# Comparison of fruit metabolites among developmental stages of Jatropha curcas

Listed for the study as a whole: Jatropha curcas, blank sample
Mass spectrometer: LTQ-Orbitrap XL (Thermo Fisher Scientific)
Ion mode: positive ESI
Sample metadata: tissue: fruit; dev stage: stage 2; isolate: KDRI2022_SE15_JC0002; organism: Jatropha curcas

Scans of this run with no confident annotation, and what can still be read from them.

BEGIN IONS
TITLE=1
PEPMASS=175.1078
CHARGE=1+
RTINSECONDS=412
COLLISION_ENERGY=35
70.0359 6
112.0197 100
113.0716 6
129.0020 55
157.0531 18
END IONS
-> Tentative composition C7H15N2O3+. This scan alone may not settle the call. Much of the strong signal is not assigned to this ion.

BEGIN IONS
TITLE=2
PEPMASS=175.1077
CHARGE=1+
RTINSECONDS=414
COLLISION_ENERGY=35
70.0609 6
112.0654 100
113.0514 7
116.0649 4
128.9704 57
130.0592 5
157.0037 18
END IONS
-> Tentative composition C7H15N2O3+. This scan alone may not settle the call. Much of the strong signal is not assigned to this ion.

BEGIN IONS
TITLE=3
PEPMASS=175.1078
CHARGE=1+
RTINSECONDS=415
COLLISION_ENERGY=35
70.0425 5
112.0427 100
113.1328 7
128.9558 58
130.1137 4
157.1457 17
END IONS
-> Tentative composition C7H15N2O3+. This scan alone may not settle the call. Much of the strong signal is not assigned to this ion.

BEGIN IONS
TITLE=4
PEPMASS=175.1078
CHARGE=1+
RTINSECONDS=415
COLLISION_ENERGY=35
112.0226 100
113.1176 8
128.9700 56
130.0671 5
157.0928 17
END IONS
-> Tentative composition C7H15N2O3+. This scan alone may not settle the call. Much of the strong signal is not assigned to this ion.

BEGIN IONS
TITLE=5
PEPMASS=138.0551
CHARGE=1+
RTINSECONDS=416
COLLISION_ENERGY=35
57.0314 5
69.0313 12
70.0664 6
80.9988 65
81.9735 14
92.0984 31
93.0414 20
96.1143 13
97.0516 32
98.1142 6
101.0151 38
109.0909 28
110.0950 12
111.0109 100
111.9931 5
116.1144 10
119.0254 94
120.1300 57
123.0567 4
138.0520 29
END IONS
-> Tentative composition C7H8NO2+. This scan alone may not settle the call. Much of the strong signal is not assigned to this ion.

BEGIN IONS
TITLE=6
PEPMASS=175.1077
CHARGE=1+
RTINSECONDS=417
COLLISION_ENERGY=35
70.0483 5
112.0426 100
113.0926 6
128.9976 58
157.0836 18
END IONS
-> Tentative composition C7H15N2O3+. This scan alone may not settle the call. Much of the strong signal is not assigned to this ion.

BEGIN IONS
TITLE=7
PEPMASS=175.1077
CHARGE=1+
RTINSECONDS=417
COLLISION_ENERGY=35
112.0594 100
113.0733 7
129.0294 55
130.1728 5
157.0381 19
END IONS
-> Tentative composition C7H15N2O3+. This scan alone may not settle the call. Much of the strong signal is not assigned to this ion.

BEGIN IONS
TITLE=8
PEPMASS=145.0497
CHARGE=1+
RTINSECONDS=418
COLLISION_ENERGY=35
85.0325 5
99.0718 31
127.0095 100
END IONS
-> Tentative composition C6H9O4+. This scan alone may not settle the call. Much of the strong signal is not assigned to this ion.

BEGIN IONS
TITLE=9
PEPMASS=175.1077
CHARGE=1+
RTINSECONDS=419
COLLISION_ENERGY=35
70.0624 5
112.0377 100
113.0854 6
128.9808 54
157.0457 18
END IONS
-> Tentative composition C7H15N2O3+. This scan alone may not settle the call. Much of the strong signal is not assigned to this ion.

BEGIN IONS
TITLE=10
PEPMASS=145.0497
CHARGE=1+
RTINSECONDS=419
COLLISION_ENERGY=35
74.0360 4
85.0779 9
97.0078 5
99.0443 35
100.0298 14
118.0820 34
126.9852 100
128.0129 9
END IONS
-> Tentative composition C6H9O4+. This scan alone may not settle the call. Much of the strong signal is not assigned to this ion.

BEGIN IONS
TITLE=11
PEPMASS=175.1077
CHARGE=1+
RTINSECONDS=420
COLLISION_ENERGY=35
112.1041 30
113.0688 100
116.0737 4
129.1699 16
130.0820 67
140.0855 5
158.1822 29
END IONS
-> Tentative composition C7H15N2O3+. This scan alone may not settle the call. Much of the strong signal is not assigned to this ion.

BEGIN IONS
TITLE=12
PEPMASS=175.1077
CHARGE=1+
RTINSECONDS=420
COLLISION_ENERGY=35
112.0394 100 C5H6NO2+
113.1370 6
128.9925 58
130.0390 4
157.0030 19
END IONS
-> Tentative composition C7H15N2O3+. This scan alone may not settle the call.
Candidates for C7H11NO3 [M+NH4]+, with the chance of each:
  ethyl (3R)-4-cyano-3-hydroxybutanoate, CCOC(=O)CC(O)CC#N, p=11%
  not listed, p=89%

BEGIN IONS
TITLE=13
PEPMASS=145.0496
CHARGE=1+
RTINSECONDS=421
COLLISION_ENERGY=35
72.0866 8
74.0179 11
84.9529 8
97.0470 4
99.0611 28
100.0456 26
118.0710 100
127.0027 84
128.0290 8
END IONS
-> Tentative composition C6H9O4+. This scan alone may not settle the call. Much of the strong signal is not assigned to this ion.

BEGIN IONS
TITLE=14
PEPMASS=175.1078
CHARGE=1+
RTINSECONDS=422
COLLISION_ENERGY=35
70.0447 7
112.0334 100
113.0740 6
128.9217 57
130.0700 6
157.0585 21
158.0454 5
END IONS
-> Tentative composition C7H15N2O3+. This scan alone may not settle the call. Much of the strong signal is not assigned to this ion.

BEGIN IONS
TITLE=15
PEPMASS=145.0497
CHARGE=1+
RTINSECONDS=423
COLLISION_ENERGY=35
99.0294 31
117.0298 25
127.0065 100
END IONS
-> Tentative composition C6H9O4+. This scan alone may not settle the call. Much of the strong signal is not assigned to this ion.

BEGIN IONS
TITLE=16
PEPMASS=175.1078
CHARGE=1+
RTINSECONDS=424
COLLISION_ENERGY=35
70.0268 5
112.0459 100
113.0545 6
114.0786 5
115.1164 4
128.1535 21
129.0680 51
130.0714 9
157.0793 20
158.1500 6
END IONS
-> Tentative composition C7H15N2O3+. This scan alone may not settle the call. Much of the strong signal is not assigned to this ion.

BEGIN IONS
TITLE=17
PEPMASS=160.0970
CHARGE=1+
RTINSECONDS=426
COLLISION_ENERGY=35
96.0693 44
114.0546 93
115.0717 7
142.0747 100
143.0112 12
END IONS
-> Tentative composition C7H14NO3+. This scan alone may not settle the call. Much of the strong signal is not assigned to this ion.

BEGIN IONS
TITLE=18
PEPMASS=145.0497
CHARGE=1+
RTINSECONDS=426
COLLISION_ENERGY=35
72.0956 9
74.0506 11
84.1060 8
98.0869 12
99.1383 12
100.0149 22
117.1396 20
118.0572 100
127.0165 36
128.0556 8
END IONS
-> Tentative composition C6H9O4+. This scan alone may not settle the call. Much of the strong signal is not assigned to this ion.

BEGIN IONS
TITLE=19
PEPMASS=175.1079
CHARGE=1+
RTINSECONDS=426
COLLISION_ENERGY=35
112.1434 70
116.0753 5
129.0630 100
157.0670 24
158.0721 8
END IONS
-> Tentative composition C7H15N2O3+. This scan alone may not settle the call. Much of the strong signal is not assigned to this ion.

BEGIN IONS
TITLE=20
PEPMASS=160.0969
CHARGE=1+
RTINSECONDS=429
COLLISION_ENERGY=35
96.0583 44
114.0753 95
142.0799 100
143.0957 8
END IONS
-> Tentative composition C7H14NO3+. This scan alone may not settle the call. Much of the strong signal is not assigned to this ion.

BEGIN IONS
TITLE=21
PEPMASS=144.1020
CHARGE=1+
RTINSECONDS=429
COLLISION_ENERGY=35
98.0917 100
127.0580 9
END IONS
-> Tentative composition C7H14NO2+. Much of the strong signal is not assigned to this ion.

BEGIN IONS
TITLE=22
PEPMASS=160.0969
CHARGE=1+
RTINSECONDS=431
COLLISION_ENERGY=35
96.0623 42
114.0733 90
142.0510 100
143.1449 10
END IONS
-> Tentative composition C7H14NO3+. This scan alone may not settle the call. Much of the strong signal is not assigned to this ion.
